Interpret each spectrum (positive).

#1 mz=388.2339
peak 107.086 229 <C8H11+>
peak 167.107 999 <C10H15O2+>
peak 168.110 114
peak 261.185 98 <C17H25O2+>
peak 289.180 204 <C18H25O3+ loss of CH9NO4>
peak 291.196 100 <C18H27O3+ loss of CH7NO4>
peak 307.191 644 <C18H27O4+ loss of CH7NO3>
peak 308.194 140
peak 335.186 444 <C19H27O5+ loss of 2 H2O + NH3>
peak 353.196 109 <C19H29O6+ loss of H2O + NH3>
Annotation: C19H34NO7+; most likely C19H30O7 as [M+NH4]+. No structure assigned. RT 190 s.

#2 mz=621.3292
peak 299.139 107 <C17H19N2O3+>
peak 346.192 98 <C22H24N3O+>
peak 348.208 106 <C22H26N3O+>
peak 373.176 999 <C20H25N2O5+>
peak 374.180 232
peak 464.219 278 <C26H30N3O5+>
peak 465.225 250 <C26H31N3O5+•>
peak 466.233 185 <C26H32N3O5+>
peak 496.245 86 <C27H34N3O6+>
peak 589.303 109 <C33H41N4O6+ loss of CH4O>
Annotation: Best ion formula, uncertain: C34H45N4O7+. RT 190 s.

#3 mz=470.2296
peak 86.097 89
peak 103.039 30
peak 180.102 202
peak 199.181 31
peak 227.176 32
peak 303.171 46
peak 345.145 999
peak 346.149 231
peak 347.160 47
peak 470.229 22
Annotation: Candidate ion formulas, none certain: C25H32N3O6+ 0.64; C20H37N3NaO6S+ 0.11. Top candidate: [M+H]+ of C25H31N3O6. If C25H32N3O6+: fragment formulas: 347.160 C18H23N2O5+, 345.145 C18H21N2O5+, 303.171 C17H23N2O3+, 180.102 C10H14NO2+, 86.097 C5H12N+. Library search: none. RT 191 s.

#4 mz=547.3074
peak 126.022 999 <C2H8NO3S+>
peak 208.064 159 <C7H14NO4S+>
peak 323.237 133
peak 369.243 123
peak 387.253 352 <C24H35O4+>
peak 448.252 161 <C25H38NO4S+ loss of CH9NO4>
peak 476.248 201 <C26H38NO5S+ loss of H9NO3>
peak 494.258 211 <C26H40NO6S+ loss of 2 H2O + NH3>
peak 512.270 432 <C26H42NO7S+ loss of H2O + NH3>
peak 513.273 150
Annotation: Best ion formula, uncertain: C26H47N2O8S+. Another ion of the same compound would help confirm this. RT 197 s.

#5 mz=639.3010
peak 86.097 58 <C5H12N+>
peak 126.022 67
peak 166.087 61 <C9H12NO2+>
peak 180.103 85 <C10H14NO2+>
peak 301.155 110 <C17H21N2O3+>
peak 337.253 52 <C24H33O+>
peak 345.145 999 <C18H21N2O5+>
peak 346.149 244
peak 462.268 108
peak 470.229 61 <C25H32N3O6+>
Annotation: Best ion formula, uncertain: C33H43N4O9+. RT 198 s.

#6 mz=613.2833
peak 126.022 556 <C2H8NO3S+>
peak 208.064 185 <C7H14NO4S+>
peak 209.133 191
peak 227.143 191 <C16H19O+>
peak 319.242 271
peak 337.253 547
peak 462.268 999
peak 463.271 321
peak 480.279 319
peak 498.289 155
Annotation: Ion formula C26H49N2O10S2+; adduct and structure open. Class: Steroids and steroid derivatives. RT 199 s.

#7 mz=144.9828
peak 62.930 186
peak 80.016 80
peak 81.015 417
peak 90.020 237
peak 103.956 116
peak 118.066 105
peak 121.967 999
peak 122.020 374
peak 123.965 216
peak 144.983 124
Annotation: Likely inorganic or metal-containing ion. A better scan would help confirm this. RT 199 s.

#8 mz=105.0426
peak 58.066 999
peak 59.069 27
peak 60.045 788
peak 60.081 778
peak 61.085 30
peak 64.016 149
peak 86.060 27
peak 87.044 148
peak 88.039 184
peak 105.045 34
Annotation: Ion formula C4H6N2Na+; adduct and structure open. Another ion of the same compound would help confirm this. RT 199 s.

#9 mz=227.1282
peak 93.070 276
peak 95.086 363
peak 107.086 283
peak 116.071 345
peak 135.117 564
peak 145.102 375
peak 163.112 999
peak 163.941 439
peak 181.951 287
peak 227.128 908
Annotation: Mass differences fit CH2O2 + H2O to 163.112, C5H8O4 to 95.086. By mass alone: 163.112 C11H15O+, 135.117 C10H15+, 107.086 C8H11+, 95.086 C7H11+, 93.070 C7H9+. Formula: undetermined. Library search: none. RT 200 s.

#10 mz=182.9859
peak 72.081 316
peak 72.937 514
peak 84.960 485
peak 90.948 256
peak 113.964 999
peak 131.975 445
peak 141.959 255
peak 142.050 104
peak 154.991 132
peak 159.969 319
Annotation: Likely inorganic or metal-containing ion. RT 201 s.

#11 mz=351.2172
peak 150.092 999
peak 257.190 521 <C18H25O+ loss of C2H6O4>
peak 269.191 738 <C19H25O+ loss of CH6O4>
peak 275.176 565
peak 287.201 609 <C19H27O2+ loss of CH2O2 + H2O>
peak 303.196 991 <C19H27O3+ loss of CH4O2>
peak 305.212 508 <C19H29O3+ loss of CH2O2>
peak 315.196 591 <C20H27O3+ loss of 2 H2O>
peak 333.207 914 <C20H29O4+ loss of H2O>
peak 351.217 789 <C20H31O5+ (precursor)>
Annotation: C20H31O5+; most likely C20H30O5 as [M+H]+. No structure assigned. RT 201 s.

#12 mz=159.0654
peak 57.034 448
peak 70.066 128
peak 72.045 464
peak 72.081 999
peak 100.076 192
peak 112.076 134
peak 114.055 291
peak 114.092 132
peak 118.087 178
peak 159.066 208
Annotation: By mass alone: 114.055 C5H8NO2+, 57.034 C3H5O+. Formula: undetermined. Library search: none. RT 202 s.

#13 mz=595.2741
peak 126.022 999 <C2H8NO3S+>
peak 201.165 113 <C15H21+>
peak 208.064 149 <C7H14NO4S+>
peak 215.180 90 <C16H23+>
peak 337.253 164
peak 344.172 135
peak 345.178 179 <C16H27NO7+•>
peak 462.268 227
peak 464.284 594
peak 480.279 262
Annotation: Best ion formula, uncertain: C26H47N2O9S2+. Another ion of the same compound would help confirm this. RT 203 s.

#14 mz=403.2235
peak 124.076 45 <C7H10NO+>
peak 176.108 116 <C11H14NO+>
peak 180.102 364 <C10H14NO2+>
peak 200.108 135 <C13H14NO+>
peak 218.118 178 <C13H16NO2+>
peak 236.129 330 <C13H18NO3+>
peak 260.128 57 <C15H18NO3+>
peak 278.139 999 <C15H20NO4+>
peak 279.143 163
peak 303.171 88 <C17H23N2O3+>
Annotation: C22H31N2O5+; most likely C22H30N2O5 as [M+H]+. No structure assigned. Another ion of the same compound would help confirm this. RT 204 s.

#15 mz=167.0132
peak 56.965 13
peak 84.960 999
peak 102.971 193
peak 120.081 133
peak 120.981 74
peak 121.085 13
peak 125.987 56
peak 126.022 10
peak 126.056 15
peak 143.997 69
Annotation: Reads as calcium adduct ion (CaC5H7N2O2+). RT 205 s.

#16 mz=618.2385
peak 148.004 999 <C2H7NNaO3S+>
peak 184.074 59 <C10H11NNaO+>
peak 395.257 241
peak 396.260 54
peak 484.250 126
peak 485.252 46
peak 486.266 58
peak 502.261 120 <C25H42O8S+•>
peak 503.264 48
peak 520.273 135 <C26H43NNaO6S+ loss of H2O4S>
Annotation: [M+Na]+ of C26H45NO10S2; a weak lead is 3-Sulfocholyltaurine, CC(CCC(=O)NCCS(=O)(=O)O)C1CCC2C3C(O)CC4CC(OS(=O)(=O)O)CCC4(C)C3CC(O)C12C or something close to it. Class: Steroids and steroid derivatives. RT 205 s.
Chance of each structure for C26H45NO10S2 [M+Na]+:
- 0.14 3-Sulfocholyltaurine, CC(CCC(=O)NCCS(=O)(=O)O)C1CCC2C3C(O)CC4CC(OS(=O)(=O)O)CCC4(C)C3CC(O)C12C
- 0.09 CC(CCC(=O)NCCS(=O)(=O)O)C1CCC2C3C(OS(=O)(=O)O)CC4CC(O)CCC4(C)C3CC(O)C12C
- 0.07 CC(CCC(=O)NCCS(=O)(=O)O)C1CCC2C3C(OS(=O)(=O)O)C(O)C4CC(O)CCC4(C)C3CCC12C
- 0.70 other

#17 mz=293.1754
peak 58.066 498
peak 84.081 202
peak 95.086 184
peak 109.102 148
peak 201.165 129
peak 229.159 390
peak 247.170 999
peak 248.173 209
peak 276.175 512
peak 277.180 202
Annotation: Mass differences fit CH2O2 to 247.170, CH2O2 + H2O to 229.159. By mass alone: 109.102 C8H13+, 95.086 C7H11+, 84.081 C5H10N+, 58.066 C3H8N+. Often a marker: 84.081 (lysine or pipecolate immonium); isomers are possible. Formula: undetermined. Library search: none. RT 206 s.

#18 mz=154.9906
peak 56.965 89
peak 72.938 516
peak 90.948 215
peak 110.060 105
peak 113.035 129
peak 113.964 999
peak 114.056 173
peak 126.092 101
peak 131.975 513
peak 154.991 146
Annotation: Reads as iron adduct ion (FeC4H7N2O+). RT 207 s.

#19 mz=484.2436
peak 103.039 113 <C4H7O3+>
peak 126.022 418
peak 128.018 193
peak 161.133 111 <C12H17+>
peak 331.165 230 <C18H23N2O4+>
peak 359.160 999 <C19H23N2O5+>
peak 360.164 425
peak 361.166 128
peak 465.287 210
peak 466.285 136
Annotation: Ion formula C26H34N3O6+; adduct and structure open. Class: Tetrapyrroles and derivatives. A better scan would help confirm this. RT 207 s.

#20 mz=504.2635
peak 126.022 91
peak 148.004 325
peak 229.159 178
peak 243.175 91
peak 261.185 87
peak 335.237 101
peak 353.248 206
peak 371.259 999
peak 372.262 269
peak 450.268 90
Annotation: Ion formula C24H42NO8S+; adduct and structure open. RT 208 s.

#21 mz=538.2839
peak 126.022 110 <C2H8NO3S+>
peak 130.050 91 <C5H8NO3+>
peak 148.004 999 <C2H7NNaO3S+>
peak 148.061 141 <C5H10NO4+>
peak 337.253 58 <C24H33O+>
peak 395.256 152
peak 413.267 191 <C24H38NaO4+>
peak 484.250 121
peak 502.261 88
peak 520.274 76 <C26H43NNaO6S+ loss of H2O>
Annotation: Best ion formula, uncertain: C26H45NNaO7S+. A better scan would help confirm this. RT 209 s.

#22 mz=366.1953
peak 126.022 792 <C2H8NO3S+>
peak 211.112 236
peak 240.196 282 <C14H26NO2+>
peak 267.175 999
peak 268.178 225
peak 285.185 409
peak 313.180 181
peak 330.174 816 <C16H28NO4S+ loss of 2 H2O>
peak 331.191 448
peak 348.185 313 <C16H30NO5S+ loss of H2O>
Annotation: C16H32NO6S+; most likely C16H31NO6S as [M+H]+. No structure assigned. RT 209 s.
Chance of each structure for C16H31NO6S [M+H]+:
- 0.18 O=C(O)CCCCCCCCCCCCC(=O)NCCS(=O)(=O)O (in silico)
- 0.82 other

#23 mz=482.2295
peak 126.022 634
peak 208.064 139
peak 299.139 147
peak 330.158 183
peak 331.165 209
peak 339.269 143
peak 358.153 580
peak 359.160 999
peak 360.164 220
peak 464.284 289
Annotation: Formula: undetermined. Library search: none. RT 210 s.

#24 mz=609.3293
peak 124.076 114 <C7H10NO+>
peak 164.071 22
peak 180.102 999 <C10H14NO2+>
peak 181.106 105
peak 182.082 28
peak 303.171 386 <C17H23N2O3+>
peak 304.174 75
peak 317.150 29
peak 478.263 22
peak 484.245 26
Annotation: Best ion formula, uncertain: C33H45N4O7+. Class: Tetrapyrroles and derivatives. RT 210 s.

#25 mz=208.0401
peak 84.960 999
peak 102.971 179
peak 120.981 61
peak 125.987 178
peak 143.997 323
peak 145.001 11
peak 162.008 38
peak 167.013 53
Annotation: Reads as calcium adduct ion (CaC7H10N3O2+). RT 211 s.

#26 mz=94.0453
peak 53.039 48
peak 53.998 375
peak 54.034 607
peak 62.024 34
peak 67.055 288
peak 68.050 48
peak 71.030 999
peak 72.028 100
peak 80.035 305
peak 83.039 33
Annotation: Formula: undetermined. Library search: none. RT 211 s.

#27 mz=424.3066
peak 107.086 90 <C8H11+>
peak 159.117 90 <C12H15+>
peak 165.091 167 <C10H13O2+>
peak 255.150 111
peak 335.238 216 <C24H31O+ loss of H11NO4>
peak 353.248 673 <C24H33O2+ loss of H9NO3>
peak 354.252 190
peak 371.259 999 <C24H35O3+ loss of 2 H2O + NH3>
peak 372.262 295
peak 389.269 222 <C24H37O4+ loss of H2O + NH3>
Annotation: [M+NH4]+ of C24H38O5; probably 3-alpha-7-beta-12-keto, CC(CCC(=O)O)C1CCC2C3C(O)CC4CC(O)CCC4(C)C3CC(=O)C12C or a near isomer. Class: Steroids and steroid derivatives. RT 212 s.
Chance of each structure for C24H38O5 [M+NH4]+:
- 0.46 3-alpha-7-beta-12-keto, CC(CCC(=O)O)C1CCC2C3C(O)CC4CC(O)CCC4(C)C3CC(=O)C12C
- 0.05 CC(CCC(=O)O)C1CCC2C3C(=O)C(O)C4CC(O)CCC4(C)C3CCC12C
- 0.04 3alpha,12beta-Dihydroxy-11-oxo-5beta-cholan-24-oic Acid, CC(CCC(=O)O)C1CCC2C3CCC4CC(O)CCC4(C)C3C(=O)C(O)C12C
- 0.03 CC(CCC(=O)O)C1CCC2C3OC(=O)CC4CC(O)CCC4(C)C3CCC12C
- 0.03 CC(CCC(=O)O)C1CC(=O)C2C3CCC4CC(O)CCC4(C)C3CC(O)C12C
- 0.39 other

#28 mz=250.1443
peak 69.070 154 <C5H9+>
peak 86.097 52 <C5H12N+>
peak 176.108 75 <C11H14NO+ loss of C3H6O2>
peak 182.050 999
peak 183.054 61
peak 194.050 164
peak 204.139 935 <C13H18NO+ loss of CH2O2>
peak 205.142 125
peak 232.134 352 <C14H18NO2+ loss of H2O>
peak 233.137 55
Annotation: Ion formula C14H20NO3+; adduct and structure open. RT 212 s.

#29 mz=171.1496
peak 72.045 529 <C3H6NO+ loss of C6H13N>
peak 84.045 341 <C4H6NO+ loss of C5H13N>
peak 86.097 618 <C5H12N+ loss of C4H7NO>
peak 88.953 184
peak 89.071 786 <C3H9N2O+ loss of C6H10>
peak 130.051 505
peak 132.103 229
peak 148.977 309
peak 150.015 272
peak 171.150 999 <C9H19N2O+ (precursor)>
Annotation: C9H19N2O+; most likely C9H18N2O as [M+H]+. No structure assigned. A better scan would help confirm this. RT 213 s.

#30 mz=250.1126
peak 69.070 140 <C5H9+>
peak 134.047 41 <C5H4N5+>
peak 182.050 999 <C6H8N5S+ loss of C5H8>
peak 183.054 67
peak 184.046 26
peak 194.051 156 <C7H8N5S+ loss of C4H8>
peak 204.139 269
peak 205.142 50
peak 232.134 87
peak 250.113 459 <C11H16N5S+ (precursor)>
Annotation: [M+H]+ of C11H15N5S; best candidate, uncertain: N-(3-methylbut-2-enyl)-2-methylsulfanyl-7H-purin-6-amine, CSc1nc(NCC=C(C)C)c2[nH]cnc2n1. Class: Imidazopyrimidines. RT 214 s.
Chance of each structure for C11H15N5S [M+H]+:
- 0.69 N-(3-methylbut-2-enyl)-2-methylsulfanyl-7H-purin-6-amine, CSc1nc(NCC=C(C)C)c2[nH]cnc2n1
- 0.31 other

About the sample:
Species: Mus musculus
MS platform: Q-Exactive
Sample: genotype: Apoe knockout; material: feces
Data set: ApoEKO IHC mousegut
